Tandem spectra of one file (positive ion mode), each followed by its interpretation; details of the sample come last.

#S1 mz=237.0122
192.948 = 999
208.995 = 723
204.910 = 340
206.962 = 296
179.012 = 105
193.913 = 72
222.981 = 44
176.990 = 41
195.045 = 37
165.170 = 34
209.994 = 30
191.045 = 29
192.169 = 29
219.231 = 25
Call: Likely inorganic or metal-containing ion. A better scan would help confirm this. (p = 0.78). Retention time: 779 s.

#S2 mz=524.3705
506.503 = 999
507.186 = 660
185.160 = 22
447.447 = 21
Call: Best ion formula, uncertain: C26H55NO7P+. A better scan would help confirm this. Some main peaks are unassigned, so the spectrum may be mixed. Retention time: 764 s.

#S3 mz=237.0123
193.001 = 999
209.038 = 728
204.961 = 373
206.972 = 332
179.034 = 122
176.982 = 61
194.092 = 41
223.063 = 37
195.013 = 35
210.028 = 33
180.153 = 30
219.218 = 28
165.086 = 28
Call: Likely inorganic or metal-containing ion. A better scan would help confirm this. (p = 0.75). Retention time: 778 s.

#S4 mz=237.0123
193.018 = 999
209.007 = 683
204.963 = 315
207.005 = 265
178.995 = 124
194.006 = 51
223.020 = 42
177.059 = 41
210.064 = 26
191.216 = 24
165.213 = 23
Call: Likely inorganic or metal-containing ion. A better scan would help confirm this. (p = 0.78). Retention time: 781 s.

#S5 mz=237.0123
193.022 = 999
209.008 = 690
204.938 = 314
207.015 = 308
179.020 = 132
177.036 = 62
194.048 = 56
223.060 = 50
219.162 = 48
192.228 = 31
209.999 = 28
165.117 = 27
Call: Likely inorganic or metal-containing ion. A better scan would help confirm this. (p = 0.77). Retention time: 777 s.

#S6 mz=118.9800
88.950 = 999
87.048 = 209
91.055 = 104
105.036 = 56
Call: Likely inorganic or metal-containing ion. A better scan would help confirm this. (p = 0.78). Retention time: 771 s.

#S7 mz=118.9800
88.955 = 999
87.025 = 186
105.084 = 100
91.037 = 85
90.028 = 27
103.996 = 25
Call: Likely inorganic or metal-containing ion. A better scan would help confirm this. (p = 0.78). Retention time: 778 s.

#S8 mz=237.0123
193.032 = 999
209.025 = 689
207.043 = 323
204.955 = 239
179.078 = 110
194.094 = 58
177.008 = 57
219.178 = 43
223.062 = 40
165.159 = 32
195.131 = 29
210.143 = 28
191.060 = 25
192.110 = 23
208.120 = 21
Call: Likely inorganic or metal-containing ion. A better scan would help confirm this. (p = 0.74). Retention time: 756 s.

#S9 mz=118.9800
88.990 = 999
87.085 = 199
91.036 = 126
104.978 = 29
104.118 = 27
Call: Likely inorganic or metal-containing ion. A better scan would help confirm this. (p = 0.78). Retention time: 779 s.

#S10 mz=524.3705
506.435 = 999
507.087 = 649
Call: Best ion formula, uncertain: C26H55NO7P+. Some main peaks are unassigned, so the spectrum may be mixed. Retention time: 763 s.

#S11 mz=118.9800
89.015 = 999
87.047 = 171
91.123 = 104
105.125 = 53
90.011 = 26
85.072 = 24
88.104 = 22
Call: Likely inorganic or metal-containing ion. A better scan would help confirm this. (p = 0.78). Retention time: 782 s.

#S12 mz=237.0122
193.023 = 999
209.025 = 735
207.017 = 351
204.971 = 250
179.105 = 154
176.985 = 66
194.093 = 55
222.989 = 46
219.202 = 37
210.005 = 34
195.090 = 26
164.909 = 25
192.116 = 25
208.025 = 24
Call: Likely inorganic or metal-containing ion. A better scan would help confirm this. (p = 0.60). Retention time: 757 s.

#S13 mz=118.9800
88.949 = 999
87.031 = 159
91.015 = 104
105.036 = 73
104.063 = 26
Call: Likely inorganic or metal-containing ion. A better scan would help confirm this. (p = 0.78). Retention time: 767 s.

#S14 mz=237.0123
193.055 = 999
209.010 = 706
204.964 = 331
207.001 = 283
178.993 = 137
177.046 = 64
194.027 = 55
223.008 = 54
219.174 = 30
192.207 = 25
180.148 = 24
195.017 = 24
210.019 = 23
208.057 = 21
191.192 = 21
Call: Likely inorganic or metal-containing ion. A better scan would help confirm this. (p = 0.78). Retention time: 780 s.

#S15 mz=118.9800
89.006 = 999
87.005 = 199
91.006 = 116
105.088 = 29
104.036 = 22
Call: Likely inorganic or metal-containing ion. A better scan would help confirm this. (p = 0.78). Retention time: 762 s.

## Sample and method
Organism: Homo sapiens
Acquired on: LTQ Orbitrap Velos (Thermo Scientific)
Preparation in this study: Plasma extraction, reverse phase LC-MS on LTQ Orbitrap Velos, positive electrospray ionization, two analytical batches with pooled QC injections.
Run details: material: maternal plasma
Study: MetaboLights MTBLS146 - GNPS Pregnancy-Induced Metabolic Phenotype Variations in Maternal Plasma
Tags: Homo sapiens
